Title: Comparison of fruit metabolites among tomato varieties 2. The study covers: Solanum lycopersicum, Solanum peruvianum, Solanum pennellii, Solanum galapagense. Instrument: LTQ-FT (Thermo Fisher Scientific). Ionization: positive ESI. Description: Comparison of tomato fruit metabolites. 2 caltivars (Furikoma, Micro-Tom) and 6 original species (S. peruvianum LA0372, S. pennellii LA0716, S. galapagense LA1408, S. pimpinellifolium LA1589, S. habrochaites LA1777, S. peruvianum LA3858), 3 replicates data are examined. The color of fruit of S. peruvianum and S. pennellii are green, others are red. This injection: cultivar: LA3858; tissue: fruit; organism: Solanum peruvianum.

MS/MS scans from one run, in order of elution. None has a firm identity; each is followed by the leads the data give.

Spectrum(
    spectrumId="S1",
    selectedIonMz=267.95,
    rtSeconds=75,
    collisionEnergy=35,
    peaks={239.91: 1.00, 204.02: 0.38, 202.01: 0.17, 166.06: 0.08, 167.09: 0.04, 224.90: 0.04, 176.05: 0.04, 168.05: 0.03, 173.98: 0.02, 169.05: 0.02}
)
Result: Reads as inorganic or metal-containing ion.

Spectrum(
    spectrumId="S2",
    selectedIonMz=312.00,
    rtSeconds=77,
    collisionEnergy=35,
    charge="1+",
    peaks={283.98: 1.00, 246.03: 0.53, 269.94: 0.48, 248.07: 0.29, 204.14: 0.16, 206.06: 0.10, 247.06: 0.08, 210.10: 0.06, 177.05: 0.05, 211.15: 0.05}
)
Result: Reads as inorganic or metal-containing ion. A better scan would help confirm this.

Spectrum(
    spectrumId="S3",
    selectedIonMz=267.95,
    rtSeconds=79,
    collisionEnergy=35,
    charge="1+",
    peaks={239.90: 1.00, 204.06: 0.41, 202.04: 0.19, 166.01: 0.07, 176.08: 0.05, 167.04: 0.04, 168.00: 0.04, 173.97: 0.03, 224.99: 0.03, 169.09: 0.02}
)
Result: Reads as inorganic or metal-containing ion. A better scan would help confirm this.

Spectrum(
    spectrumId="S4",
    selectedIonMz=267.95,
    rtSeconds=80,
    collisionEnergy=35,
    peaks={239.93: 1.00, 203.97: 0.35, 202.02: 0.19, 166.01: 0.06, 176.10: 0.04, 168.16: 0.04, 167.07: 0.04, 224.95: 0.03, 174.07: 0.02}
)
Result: Reads as inorganic or metal-containing ion.

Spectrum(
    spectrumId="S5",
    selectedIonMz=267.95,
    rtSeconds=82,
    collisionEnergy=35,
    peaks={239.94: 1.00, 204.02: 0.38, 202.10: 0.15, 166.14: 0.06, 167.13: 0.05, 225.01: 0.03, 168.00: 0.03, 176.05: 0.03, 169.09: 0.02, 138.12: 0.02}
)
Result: Reads as inorganic or metal-containing ion. A better scan would help confirm this.

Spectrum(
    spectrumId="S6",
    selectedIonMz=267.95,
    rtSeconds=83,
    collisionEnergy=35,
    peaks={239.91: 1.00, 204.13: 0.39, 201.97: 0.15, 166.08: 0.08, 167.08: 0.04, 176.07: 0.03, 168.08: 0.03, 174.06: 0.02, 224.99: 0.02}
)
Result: Reads as inorganic or metal-containing ion. A better scan would help confirm this.

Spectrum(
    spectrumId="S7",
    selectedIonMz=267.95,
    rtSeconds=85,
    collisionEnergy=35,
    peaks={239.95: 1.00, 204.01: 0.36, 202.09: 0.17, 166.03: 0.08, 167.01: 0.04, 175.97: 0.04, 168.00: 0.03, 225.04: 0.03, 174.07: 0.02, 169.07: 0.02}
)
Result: Reads as inorganic or metal-containing ion. A better scan would help confirm this.

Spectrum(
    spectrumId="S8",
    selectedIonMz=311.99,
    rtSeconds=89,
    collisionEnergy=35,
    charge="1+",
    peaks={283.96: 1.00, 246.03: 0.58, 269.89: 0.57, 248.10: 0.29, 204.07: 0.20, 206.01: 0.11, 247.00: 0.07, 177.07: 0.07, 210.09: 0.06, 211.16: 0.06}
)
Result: Reads as inorganic or metal-containing ion. A better scan would help confirm this.

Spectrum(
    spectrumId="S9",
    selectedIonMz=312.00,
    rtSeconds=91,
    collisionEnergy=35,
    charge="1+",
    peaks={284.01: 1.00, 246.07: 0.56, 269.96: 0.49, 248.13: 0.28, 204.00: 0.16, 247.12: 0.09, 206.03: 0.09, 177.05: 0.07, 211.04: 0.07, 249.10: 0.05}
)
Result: Reads as inorganic or metal-containing ion. A better scan would help confirm this.

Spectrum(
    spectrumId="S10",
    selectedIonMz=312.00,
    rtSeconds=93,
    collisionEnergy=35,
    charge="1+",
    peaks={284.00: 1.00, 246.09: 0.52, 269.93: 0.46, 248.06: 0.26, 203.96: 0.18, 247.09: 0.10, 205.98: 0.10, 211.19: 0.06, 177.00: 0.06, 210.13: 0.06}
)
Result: Reads as inorganic or metal-containing ion. A better scan would help confirm this.

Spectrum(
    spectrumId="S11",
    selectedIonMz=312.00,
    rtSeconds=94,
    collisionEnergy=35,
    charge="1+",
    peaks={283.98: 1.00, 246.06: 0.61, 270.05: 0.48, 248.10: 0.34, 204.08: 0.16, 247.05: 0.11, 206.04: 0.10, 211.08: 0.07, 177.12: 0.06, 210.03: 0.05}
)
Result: Reads as inorganic or metal-containing ion. A better scan would help confirm this.

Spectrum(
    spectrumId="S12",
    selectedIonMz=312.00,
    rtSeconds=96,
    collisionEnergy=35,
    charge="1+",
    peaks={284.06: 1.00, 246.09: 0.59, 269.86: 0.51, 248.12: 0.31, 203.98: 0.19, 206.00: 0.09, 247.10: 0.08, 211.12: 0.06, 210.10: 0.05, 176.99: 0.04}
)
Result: Reads as inorganic or metal-containing ion. A better scan would help confirm this.

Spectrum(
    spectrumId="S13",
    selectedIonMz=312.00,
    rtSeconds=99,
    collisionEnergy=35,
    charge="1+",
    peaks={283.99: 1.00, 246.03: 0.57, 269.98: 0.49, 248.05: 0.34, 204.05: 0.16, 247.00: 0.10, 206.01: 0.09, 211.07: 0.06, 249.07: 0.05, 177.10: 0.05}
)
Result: Reads as inorganic or metal-containing ion. A better scan would help confirm this.

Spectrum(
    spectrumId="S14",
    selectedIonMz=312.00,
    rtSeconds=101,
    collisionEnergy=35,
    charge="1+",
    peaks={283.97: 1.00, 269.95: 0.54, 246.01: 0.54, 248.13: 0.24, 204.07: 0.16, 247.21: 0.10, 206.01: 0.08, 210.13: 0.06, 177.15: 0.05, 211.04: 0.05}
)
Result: Reads as inorganic or metal-containing ion. A better scan would help confirm this.

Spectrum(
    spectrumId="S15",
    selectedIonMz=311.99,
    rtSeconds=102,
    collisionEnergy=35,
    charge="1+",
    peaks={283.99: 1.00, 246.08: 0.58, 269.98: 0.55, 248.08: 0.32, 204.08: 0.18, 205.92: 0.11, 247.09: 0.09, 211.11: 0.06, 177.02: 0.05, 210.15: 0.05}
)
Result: Reads as inorganic or metal-containing ion. A better scan would help confirm this.

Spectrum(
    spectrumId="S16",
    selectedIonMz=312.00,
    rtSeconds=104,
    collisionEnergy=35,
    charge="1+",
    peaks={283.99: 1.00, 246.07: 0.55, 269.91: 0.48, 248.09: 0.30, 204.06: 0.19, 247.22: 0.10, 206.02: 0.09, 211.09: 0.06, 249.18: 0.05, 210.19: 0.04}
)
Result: Reads as inorganic or metal-containing ion. A better scan would help confirm this.

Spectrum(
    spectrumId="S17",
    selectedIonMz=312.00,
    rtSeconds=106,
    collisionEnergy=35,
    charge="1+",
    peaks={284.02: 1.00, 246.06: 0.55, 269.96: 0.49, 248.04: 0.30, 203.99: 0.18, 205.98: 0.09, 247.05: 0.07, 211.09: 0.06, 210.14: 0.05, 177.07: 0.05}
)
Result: Reads as inorganic or metal-containing ion. A better scan would help confirm this.

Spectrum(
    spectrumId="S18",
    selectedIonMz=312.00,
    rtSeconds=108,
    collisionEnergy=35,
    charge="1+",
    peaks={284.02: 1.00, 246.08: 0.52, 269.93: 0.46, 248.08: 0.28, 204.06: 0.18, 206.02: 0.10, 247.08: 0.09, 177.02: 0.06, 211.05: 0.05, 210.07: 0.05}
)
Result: Reads as inorganic or metal-containing ion. A better scan would help confirm this.

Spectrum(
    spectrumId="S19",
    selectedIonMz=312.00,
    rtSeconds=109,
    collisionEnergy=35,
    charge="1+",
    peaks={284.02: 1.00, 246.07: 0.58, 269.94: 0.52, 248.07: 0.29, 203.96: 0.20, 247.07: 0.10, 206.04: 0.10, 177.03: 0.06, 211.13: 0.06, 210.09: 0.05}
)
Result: Reads as inorganic or metal-containing ion. A better scan would help confirm this.

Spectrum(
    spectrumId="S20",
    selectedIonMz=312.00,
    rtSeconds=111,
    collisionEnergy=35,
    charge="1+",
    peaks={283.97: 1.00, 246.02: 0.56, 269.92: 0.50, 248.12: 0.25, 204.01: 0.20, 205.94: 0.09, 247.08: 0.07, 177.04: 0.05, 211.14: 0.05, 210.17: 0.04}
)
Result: Reads as inorganic or metal-containing ion. A better scan would help confirm this.

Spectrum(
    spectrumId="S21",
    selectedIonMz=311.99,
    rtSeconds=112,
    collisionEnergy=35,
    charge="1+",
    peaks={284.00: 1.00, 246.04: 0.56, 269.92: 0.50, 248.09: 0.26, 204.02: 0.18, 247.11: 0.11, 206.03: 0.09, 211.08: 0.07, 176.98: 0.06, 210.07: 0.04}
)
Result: Reads as inorganic or metal-containing ion. A better scan would help confirm this.

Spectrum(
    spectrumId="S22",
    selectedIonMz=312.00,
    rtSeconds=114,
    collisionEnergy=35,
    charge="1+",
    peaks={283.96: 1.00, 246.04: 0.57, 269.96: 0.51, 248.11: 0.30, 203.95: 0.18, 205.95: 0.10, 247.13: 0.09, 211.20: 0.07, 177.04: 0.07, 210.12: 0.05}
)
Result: Reads as inorganic or metal-containing ion.

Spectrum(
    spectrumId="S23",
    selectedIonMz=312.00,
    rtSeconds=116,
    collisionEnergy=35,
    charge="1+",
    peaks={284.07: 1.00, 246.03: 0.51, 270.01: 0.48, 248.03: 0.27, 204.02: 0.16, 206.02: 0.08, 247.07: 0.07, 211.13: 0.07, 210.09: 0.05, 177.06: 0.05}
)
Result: Reads as inorganic or metal-containing ion. A better scan would help confirm this.

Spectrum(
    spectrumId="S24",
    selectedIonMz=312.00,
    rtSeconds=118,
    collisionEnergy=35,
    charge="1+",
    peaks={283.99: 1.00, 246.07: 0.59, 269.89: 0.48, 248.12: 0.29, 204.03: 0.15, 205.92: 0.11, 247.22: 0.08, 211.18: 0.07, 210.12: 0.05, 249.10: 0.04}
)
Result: Reads as inorganic or metal-containing ion. A better scan would help confirm this.

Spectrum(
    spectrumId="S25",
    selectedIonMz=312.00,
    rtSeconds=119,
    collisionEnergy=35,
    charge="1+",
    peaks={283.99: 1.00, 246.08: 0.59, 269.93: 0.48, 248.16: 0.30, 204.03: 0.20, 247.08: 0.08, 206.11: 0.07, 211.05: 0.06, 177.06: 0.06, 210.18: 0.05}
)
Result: Reads as inorganic or metal-containing ion. A better scan would help confirm this.

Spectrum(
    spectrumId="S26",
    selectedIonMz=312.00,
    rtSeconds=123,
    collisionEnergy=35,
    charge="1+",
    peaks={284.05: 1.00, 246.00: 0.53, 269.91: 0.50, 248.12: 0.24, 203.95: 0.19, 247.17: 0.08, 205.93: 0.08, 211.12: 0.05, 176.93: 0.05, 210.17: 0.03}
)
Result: Reads as inorganic or metal-containing ion. A better scan would help confirm this.

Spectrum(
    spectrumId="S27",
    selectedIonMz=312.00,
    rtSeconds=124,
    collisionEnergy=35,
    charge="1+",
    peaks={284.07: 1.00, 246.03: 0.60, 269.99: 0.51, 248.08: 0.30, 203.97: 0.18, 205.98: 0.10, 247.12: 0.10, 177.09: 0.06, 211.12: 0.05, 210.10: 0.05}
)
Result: Reads as inorganic or metal-containing ion. A better scan would help confirm this.

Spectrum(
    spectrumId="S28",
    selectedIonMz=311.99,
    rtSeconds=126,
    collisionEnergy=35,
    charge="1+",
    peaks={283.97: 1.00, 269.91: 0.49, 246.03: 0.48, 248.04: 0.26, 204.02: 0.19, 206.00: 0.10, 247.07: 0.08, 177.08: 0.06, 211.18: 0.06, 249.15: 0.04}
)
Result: Reads as inorganic or metal-containing ion. A better scan would help confirm this.

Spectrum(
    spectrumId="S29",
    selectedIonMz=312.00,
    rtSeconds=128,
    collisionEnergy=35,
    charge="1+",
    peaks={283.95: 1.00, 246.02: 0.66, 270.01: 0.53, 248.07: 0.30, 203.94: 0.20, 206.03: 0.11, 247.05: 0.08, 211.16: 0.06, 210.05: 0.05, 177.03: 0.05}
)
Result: Reads as inorganic or metal-containing ion. A better scan would help confirm this.

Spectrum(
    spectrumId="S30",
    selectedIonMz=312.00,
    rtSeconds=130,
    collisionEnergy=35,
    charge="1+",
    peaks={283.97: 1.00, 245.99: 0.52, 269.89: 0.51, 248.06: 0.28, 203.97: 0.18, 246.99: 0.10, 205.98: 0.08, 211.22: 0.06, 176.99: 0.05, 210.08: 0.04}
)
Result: Reads as inorganic or metal-containing ion. A better scan would help confirm this.

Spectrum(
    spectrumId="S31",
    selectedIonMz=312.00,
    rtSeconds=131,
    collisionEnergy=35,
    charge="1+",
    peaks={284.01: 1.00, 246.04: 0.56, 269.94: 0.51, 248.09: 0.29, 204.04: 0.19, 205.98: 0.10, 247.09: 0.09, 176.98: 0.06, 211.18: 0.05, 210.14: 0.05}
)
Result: Reads as inorganic or metal-containing ion. A better scan would help confirm this.

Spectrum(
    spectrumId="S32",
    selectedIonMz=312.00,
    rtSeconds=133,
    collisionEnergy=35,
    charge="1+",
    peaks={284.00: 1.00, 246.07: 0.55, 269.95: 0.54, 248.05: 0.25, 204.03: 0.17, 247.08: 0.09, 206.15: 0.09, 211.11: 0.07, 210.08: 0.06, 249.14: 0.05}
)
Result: Reads as inorganic or metal-containing ion. A better scan would help confirm this.

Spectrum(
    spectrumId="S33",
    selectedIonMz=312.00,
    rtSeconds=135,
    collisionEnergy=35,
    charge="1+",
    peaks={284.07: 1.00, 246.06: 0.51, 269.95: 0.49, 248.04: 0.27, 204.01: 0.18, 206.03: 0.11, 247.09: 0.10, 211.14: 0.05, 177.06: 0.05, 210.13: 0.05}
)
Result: Reads as inorganic or metal-containing ion. A better scan would help confirm this.

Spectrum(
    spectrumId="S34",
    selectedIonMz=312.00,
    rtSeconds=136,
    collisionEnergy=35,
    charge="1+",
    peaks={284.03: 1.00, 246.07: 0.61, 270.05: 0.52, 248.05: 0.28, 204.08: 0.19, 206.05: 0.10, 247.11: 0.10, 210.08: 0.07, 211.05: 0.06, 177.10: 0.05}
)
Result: Reads as inorganic or metal-containing ion. A better scan would help confirm this.
